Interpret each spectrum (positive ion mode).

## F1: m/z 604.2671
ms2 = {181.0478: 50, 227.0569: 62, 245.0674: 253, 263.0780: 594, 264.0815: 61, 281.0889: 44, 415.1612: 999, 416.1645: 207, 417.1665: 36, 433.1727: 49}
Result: Tentative composition C30H39N5NaO7+. This ion alone may not settle the call. (p = 0.66). Elutes at 3.6 min.

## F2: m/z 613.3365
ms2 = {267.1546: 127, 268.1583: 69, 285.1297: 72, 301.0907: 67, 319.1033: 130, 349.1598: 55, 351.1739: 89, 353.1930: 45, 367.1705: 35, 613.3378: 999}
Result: Likely HO-PEG13-OH, OCCOCCOCCOCCOCCOCCOCCOCCOCCOCCOCCOCCOCCO (C26H54O14, [M+Na]+). This ion alone may not settle the call. (p = 0.73). Elutes at 3.4 min.

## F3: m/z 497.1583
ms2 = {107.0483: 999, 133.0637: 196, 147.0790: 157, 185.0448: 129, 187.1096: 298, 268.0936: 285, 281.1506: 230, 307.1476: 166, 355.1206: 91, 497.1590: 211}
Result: Tentative composition C21H30NaO12+. This scan alone may not settle the call. (p = 0.60). Elutes at 3.6 min.
Peak assignments: 185.0448 = C8H9O5+; 187.1096 = C11H16NaO+; 281.1506 = C17H22NaO2+; 497.1590 = precursor

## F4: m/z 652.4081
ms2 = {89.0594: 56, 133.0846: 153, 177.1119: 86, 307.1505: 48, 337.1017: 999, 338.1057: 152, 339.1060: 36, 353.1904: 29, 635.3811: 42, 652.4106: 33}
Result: Tentative composition C28H62NO15+. Elutes at 3.5 min.

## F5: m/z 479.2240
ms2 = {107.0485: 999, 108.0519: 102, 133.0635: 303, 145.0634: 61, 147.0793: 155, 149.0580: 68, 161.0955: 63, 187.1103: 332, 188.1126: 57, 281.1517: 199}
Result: [M+H]+ of C25H34O9; a weak lead is OCC1OC(OC(CCc2ccc(O)cc2)CC(O)CCc2ccc(O)cc2)C(O)C(O)C1O or something close to it. (p = 0.51). Elutes at 3.6 min.
Candidates for C25H34O9 [M+H]+, with the chance of each: OCC1OC(OC(CCc2ccc(O)cc2)CC(O)CCc2ccc(O)cc2)C(O)C(O)C1O: 0.24; none of these: 0.76
Peak assignments: 107.0485 = C7H7O+; 133.0635 = C9H9O+; 145.0634 = C10H9O+; 147.0793 = C10H11O+; 161.0955 = C11H13O+; 187.1103 = C13H15O+; 281.1517 = C19H21O2+

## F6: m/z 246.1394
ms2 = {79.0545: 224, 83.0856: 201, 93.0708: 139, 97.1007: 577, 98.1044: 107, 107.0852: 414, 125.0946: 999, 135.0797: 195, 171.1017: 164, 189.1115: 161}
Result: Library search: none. No confident formula. Small ions: 93.0708 C7H9+, 83.0856 C6H11+. Elutes at 3.4 min.

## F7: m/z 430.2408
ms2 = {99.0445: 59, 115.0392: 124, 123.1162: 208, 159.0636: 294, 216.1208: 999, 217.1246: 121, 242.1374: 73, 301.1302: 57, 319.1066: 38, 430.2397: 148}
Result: Composition C21H36NO8+; not identified further. Some main peaks are unassigned, so the spectrum may be mixed. Elutes at 3.4 min.

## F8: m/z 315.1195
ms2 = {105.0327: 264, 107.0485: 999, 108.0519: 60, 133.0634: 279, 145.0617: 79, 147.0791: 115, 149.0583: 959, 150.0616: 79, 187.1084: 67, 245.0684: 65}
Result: Likely Diethylene glycol dibenzoate, O=C(OCCOCCOC(=O)c1ccccc1)c1ccccc1 (C18H18O5, [M+H]+). Likely class: Benzene and substituted derivatives. (p = 0.89). Elutes at 3.6 min.
Candidates for C18H18O5 [M+H]+, with the chance of each: Diethylene glycol dibenzoate, O=C(OCCOCCOC(=O)c1ccccc1)c1ccccc1: 0.89; none of these: 0.11
Peak assignments: 105.0327 = C7H5O+ benzoyl; 107.0485 = C7H7O+; 133.0634 = C9H9O+; 147.0791 = C10H11O+; 149.0583 = C9H9O2+

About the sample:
Sample origin: Homo sapiens
Instrument: maXis
Preparation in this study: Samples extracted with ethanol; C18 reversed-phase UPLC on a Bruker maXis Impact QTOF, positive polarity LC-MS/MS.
Clinical group: healthy late preterm infant
Method: C18 RP-UPLC maXis Impact positive mode
Material: skin swab
MassIVE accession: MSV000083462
